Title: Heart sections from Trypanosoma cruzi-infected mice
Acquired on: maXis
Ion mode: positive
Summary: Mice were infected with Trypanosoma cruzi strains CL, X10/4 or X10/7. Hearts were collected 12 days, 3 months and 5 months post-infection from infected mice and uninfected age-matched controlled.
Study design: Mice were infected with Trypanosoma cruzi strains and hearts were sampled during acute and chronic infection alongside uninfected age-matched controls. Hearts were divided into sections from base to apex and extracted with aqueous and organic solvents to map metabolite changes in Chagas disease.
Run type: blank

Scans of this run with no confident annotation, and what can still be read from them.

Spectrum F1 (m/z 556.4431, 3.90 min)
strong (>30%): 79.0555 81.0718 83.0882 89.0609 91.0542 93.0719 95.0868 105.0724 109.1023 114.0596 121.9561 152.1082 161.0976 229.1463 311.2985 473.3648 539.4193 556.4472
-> Tentative composition C28H62NO9+. A better scan would help confirm this.

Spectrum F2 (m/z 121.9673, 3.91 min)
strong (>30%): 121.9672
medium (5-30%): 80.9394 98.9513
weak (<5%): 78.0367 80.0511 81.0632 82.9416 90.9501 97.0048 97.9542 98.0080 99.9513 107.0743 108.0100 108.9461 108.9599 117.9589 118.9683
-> Likely inorganic or metal-containing ion. A better scan would help confirm this. (p = 0.78)

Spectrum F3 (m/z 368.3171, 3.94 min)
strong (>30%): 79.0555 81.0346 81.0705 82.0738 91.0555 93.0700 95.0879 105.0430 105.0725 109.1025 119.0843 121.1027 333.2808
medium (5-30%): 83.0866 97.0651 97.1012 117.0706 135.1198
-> Tentative composition C22H42NO3+. (p = 0.58).
Peaks: 79.0555 C6H7+; 81.0346 C5H5O+; 81.0705 C6H9+; 83.0866 C6H11+; 91.0555 C7H7+; 93.0700 C7H9+; 97.0651 C6H9O+; 97.1012 C7H13+; 109.1025 C8H13+; 117.0706 C9H9+; 119.0843 C9H11+; 121.1027 C9H13+; 333.2808 C22H37O2+ loss of H2O + NH3

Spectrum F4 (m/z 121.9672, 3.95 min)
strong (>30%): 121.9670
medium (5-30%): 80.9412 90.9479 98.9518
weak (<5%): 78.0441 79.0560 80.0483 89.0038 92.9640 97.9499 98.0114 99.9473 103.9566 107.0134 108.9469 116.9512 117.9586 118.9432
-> Likely inorganic or metal-containing ion. (p = 0.80)

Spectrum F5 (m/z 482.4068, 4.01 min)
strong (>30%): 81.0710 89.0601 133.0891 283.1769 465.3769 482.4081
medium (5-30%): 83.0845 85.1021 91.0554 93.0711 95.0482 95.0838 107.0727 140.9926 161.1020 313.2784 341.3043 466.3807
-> Tentative composition C25H56NO7+. This spectrum alone may not be enough to confirm it. (p = 0.70).
Peaks: 81.0710 C6H9+; 83.0845 C6H11+; 85.1021 C6H13+; 91.0554 C7H7+; 93.0711 C7H9+; 95.0482 C6H7O+; 283.1769 C12H27O7+; 465.3769 C25H53O7+ loss of NH3; 482.4081 C25H56NO7+ (precursor)

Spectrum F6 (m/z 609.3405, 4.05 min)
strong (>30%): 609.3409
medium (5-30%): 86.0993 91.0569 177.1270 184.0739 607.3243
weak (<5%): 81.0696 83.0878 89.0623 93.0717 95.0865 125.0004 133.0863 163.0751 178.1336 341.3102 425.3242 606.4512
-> By mass alone: 95.0865 C7H11+.

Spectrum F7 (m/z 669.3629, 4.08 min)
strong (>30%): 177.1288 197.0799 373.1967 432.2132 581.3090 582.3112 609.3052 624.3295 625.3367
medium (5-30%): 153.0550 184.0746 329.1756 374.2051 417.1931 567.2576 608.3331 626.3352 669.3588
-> No confident match or formula.

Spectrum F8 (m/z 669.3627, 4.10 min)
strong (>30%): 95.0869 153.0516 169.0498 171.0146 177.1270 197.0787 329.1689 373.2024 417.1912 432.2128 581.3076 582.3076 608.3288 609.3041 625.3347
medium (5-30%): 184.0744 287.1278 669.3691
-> By mass alone: 95.0869 C7H11+.

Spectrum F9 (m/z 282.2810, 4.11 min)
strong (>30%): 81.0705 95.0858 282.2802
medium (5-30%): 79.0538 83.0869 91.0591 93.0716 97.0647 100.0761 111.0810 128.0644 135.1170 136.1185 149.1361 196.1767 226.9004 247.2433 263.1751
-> Tentative composition C18H36NO+.

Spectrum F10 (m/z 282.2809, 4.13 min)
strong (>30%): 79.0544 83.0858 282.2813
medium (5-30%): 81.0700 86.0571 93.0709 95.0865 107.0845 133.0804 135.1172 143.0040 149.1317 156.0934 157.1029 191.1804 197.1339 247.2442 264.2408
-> The ion is C18H36NO+. A better scan would help confirm this.

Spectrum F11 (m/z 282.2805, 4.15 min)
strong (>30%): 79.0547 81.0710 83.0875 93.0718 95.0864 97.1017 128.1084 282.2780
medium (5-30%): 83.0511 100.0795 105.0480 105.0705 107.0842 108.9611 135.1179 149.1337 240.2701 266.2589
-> The ion is C18H36NO+. (p = 0.94).
Peaks: 79.0547 C6H7+; 81.0710 C6H9+; 95.0864 C7H11+; 97.1017 C7H13+; 105.0705 C8H9+; 107.0842 C8H11+; 128.1084 C7H14NO+; 135.1179 C10H15+; 149.1337 C11H17+; 240.2701 C16H34N+ loss of C2H2O; 282.2780 C18H36NO+ (precursor)

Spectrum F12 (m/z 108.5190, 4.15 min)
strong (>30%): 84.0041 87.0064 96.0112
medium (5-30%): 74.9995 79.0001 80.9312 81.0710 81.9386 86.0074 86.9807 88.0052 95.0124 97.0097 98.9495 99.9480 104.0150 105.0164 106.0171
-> No confident match or formula.

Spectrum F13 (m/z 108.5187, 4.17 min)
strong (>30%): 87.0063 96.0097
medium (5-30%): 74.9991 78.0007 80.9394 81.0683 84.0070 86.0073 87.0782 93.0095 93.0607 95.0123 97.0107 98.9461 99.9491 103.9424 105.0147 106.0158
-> No annotation.

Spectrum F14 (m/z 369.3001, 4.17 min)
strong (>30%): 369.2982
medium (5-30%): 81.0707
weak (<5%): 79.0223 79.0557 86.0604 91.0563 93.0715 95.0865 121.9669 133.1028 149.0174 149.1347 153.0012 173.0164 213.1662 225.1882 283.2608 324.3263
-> Tentative composition C22H41O4+.

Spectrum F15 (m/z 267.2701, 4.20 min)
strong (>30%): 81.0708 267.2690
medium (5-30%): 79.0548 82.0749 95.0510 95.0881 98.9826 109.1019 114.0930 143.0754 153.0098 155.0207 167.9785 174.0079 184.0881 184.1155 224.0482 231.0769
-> By mass alone: 109.1019 C8H13+, 81.0708 C6H9+.

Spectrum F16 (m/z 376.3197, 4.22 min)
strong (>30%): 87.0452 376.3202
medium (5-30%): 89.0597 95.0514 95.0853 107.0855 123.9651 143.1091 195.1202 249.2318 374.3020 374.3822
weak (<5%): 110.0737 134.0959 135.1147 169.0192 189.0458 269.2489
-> By mass alone: 89.0597 C4H9O2+, 87.0452 C4H7O2+.

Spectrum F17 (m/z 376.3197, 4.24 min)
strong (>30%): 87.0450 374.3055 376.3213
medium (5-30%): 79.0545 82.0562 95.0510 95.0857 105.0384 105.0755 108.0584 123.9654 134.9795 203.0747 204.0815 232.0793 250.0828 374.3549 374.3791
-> By mass alone: 87.0450 C4H7O2+, 79.0545 C6H7+.

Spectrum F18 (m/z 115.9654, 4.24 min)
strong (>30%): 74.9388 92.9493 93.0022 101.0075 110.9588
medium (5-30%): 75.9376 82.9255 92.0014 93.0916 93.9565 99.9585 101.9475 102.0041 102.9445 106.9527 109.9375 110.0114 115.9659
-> Likely inorganic or metal-containing ion. (p = 0.80)

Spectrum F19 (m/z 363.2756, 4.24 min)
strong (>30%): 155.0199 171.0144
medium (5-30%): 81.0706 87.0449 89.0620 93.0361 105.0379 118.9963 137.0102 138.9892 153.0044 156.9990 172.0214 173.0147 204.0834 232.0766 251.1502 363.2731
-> By mass alone: 87.0449 C4H7O2+, 81.0706 C6H9+.

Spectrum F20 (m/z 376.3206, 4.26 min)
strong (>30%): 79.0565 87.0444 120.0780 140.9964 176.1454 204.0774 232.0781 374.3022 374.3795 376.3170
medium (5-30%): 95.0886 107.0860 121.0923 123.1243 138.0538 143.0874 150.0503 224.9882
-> By mass alone: 107.0860 C8H11+, 87.0444 C4H7O2+.

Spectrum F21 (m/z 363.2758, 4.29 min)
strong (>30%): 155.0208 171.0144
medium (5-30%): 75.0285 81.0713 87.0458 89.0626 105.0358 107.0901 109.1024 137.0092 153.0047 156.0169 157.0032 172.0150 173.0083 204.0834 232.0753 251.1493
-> By mass alone: 109.1024 C8H13+, 81.0713 C6H9+.

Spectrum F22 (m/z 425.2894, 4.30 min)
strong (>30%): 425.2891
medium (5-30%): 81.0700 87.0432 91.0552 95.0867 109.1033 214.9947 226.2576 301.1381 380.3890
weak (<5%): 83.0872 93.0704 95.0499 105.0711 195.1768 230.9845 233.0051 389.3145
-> Tentative composition C24H41O6+.

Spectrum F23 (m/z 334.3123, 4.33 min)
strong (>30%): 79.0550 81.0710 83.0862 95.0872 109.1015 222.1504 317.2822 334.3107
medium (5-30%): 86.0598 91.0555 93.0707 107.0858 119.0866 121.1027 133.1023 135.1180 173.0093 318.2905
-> Tentative composition C22H40NO+. (p = 0.79).
Peaks: 79.0550 C6H7+; 81.0710 C6H9+; 83.0862 C6H11+; 86.0598 C4H8NO+; 91.0555 C7H7+; 93.0707 C7H9+; 95.0872 C7H11+; 107.0858 C8H11+; 109.1015 C8H13+; 119.0866 C9H11+; 121.1027 C9H13+; 133.1023 C10H13+; 135.1180 C10H15+; 317.2822 C22H37O+ loss of NH3; 334.3107 C22H40NO+ (precursor)

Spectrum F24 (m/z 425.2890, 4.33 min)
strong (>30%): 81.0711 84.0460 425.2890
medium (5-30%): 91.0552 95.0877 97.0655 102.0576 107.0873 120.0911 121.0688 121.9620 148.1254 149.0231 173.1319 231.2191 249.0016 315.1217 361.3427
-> By mass alone: 91.0552 C7H7+, 84.0460 C4H6NO+, 81.0711 C6H9+. Often a marker: 91.0552 (benzyl or tropylium), 84.0460 (glutamate or glutamine fragment); isomers are possible.

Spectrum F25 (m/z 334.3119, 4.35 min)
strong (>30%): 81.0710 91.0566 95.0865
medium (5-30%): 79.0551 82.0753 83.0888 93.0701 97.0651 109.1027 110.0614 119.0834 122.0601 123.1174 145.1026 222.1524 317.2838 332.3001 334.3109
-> Tentative composition C22H40NO+. (p = 0.82).
Peaks: 79.0551 C6H7+; 81.0710 C6H9+; 93.0701 C7H9+; 95.0865 C7H11+; 97.0651 C6H9O+; 109.1027 C8H13+; 110.0614 C6H8NO+; 122.0601 C7H8NO+; 123.1174 C9H15+; 145.1026 C11H13+; 317.2838 C22H37O+ loss of NH3; 334.3109 C22H40NO+ (precursor)
